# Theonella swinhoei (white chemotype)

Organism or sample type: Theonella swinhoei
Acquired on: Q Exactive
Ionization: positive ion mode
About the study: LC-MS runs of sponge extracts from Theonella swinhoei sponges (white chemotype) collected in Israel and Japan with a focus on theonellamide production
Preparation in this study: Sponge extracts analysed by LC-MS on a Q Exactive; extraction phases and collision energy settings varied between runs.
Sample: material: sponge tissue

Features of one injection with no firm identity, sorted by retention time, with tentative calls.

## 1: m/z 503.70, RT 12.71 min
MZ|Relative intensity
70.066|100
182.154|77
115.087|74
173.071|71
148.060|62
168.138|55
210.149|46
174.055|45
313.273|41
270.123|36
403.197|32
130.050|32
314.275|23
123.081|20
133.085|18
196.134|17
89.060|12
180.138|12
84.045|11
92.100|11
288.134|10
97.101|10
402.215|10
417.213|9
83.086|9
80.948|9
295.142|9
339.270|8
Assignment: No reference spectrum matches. No confident formula. Small ions: 130.050 C5H8NO3+, 123.081 C8H11O+, 115.087 C5H11N2O+, 97.101 C7H13+, 89.060 C4H9O2+, 84.045 C4H6NO+, 83.086 C6H11+, 70.066 C4H8N+.

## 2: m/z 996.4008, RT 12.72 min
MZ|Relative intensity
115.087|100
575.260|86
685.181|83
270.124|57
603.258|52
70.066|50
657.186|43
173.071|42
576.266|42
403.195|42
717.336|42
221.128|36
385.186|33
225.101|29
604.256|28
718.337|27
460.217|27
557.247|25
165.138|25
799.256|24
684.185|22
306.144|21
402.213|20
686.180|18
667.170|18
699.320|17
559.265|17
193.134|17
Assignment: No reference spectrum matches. No confident formula. Small ions: 115.087 C5H11N2O+, 70.066 C4H8N+.

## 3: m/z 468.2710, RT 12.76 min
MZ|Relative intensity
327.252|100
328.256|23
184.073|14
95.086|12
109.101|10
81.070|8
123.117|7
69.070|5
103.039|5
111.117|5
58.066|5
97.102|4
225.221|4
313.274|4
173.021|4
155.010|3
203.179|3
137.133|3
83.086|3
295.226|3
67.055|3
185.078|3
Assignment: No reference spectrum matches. No confident formula. Small ions: 123.117 C9H15+, 109.101 C8H13+, 95.086 C7H11+, 81.070 C6H9+, 69.070 C5H9+.

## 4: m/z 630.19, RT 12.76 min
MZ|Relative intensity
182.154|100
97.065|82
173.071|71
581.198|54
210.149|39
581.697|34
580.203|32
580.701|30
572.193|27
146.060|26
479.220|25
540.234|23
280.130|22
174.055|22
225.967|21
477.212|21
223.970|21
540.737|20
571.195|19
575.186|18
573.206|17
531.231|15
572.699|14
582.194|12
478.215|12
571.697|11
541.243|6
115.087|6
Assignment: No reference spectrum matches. No confident formula. Small ions: 146.060 C9H8NO+, 115.087 C5H11N2O+, 97.065 C6H9O+.

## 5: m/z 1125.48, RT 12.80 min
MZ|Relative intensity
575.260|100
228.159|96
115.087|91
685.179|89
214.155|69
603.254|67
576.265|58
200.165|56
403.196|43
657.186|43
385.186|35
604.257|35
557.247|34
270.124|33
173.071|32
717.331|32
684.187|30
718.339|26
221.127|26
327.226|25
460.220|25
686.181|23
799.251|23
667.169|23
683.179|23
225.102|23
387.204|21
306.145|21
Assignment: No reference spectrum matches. No confident formula. Small ions: 115.087 C5H11N2O+.

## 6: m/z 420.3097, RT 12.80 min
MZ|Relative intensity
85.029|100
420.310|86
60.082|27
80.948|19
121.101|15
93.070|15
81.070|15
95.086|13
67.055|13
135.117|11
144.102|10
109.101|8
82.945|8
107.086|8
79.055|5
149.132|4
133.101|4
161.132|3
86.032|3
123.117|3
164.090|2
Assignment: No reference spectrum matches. No confident formula. Small ions: 135.117 C10H15+, 121.101 C9H13+, 109.101 C8H13+, 107.086 C8H11+, 95.086 C7H11+, 93.070 C7H9+, 85.029 C4H5O2+, 81.070 C6H9+.

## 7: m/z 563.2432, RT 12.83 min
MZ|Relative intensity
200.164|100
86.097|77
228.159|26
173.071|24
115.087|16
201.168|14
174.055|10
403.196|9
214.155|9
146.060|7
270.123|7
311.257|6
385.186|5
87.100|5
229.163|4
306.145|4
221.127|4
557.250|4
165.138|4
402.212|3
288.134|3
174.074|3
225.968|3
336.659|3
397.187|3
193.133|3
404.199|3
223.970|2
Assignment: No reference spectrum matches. No confident formula. Small ions: 115.087 C5H11N2O+, 86.097 C5H12N+.

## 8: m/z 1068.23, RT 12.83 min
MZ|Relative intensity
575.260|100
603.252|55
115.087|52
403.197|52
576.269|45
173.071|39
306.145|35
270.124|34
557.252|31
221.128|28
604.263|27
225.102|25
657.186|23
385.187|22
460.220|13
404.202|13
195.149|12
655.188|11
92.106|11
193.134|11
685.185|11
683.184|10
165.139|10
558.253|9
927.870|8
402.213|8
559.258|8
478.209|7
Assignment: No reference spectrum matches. No confident formula. Small ions: 165.139 C10H17N2+, 115.087 C5H11N2O+.

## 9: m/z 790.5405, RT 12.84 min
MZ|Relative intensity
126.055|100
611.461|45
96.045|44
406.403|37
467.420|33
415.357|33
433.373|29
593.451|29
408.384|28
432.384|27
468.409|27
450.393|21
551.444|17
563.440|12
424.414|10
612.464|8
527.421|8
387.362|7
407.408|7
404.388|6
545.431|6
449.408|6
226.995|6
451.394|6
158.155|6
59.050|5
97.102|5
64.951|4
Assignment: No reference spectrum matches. No confident formula. Small ions: 126.055 C6H8NO2+, 97.102 C7H13+, 96.045 C5H6NO+, 59.050 C3H7O+.

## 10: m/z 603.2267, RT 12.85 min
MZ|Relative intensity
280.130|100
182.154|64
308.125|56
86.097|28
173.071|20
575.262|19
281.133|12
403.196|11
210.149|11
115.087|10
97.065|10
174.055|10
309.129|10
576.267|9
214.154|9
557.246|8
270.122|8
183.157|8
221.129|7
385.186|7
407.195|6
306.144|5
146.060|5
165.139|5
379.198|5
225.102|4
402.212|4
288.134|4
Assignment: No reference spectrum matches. No confident formula. Small ions: 115.087 C5H11N2O+, 97.065 C6H9O+, 86.097 C5H12N+.

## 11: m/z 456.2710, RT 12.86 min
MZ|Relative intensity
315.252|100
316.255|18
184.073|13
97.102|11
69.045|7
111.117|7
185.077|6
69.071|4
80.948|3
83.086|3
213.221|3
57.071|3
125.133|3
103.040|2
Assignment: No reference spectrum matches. No confident formula. Small ions: 111.117 C8H15+, 97.102 C7H13+, 69.045 C3H5N2+.

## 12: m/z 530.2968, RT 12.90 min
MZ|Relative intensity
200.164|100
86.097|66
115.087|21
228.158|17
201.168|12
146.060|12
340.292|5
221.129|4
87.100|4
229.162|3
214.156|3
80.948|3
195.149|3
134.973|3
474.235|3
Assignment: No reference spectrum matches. No confident formula. Small ions: 115.087 C5H11N2O+, 86.097 C5H12N+.

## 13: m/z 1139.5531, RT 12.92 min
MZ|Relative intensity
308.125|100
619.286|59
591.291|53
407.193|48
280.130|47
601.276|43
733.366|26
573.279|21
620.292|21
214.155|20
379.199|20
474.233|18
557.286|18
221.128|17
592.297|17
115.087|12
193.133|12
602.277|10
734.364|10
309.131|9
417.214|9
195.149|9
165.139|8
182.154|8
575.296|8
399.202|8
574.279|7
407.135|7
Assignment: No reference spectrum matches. No confident formula. Small ions: 165.139 C10H17N2+, 115.087 C5H11N2O+.

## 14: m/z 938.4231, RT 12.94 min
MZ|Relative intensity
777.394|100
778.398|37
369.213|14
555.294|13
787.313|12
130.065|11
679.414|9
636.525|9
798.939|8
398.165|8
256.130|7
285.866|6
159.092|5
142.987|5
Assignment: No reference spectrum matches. No confident formula. Small ions: 159.092 C10H11N2+, 130.065 C9H8N+.

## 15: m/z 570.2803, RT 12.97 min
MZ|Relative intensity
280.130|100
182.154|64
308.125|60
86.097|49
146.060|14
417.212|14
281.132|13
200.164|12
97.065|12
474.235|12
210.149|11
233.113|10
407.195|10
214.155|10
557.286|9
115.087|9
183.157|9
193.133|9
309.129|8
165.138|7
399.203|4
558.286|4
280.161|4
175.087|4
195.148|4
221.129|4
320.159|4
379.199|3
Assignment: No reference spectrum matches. No confident formula. Small ions: 115.087 C5H11N2O+, 97.065 C6H9O+, 86.097 C5H12N+.
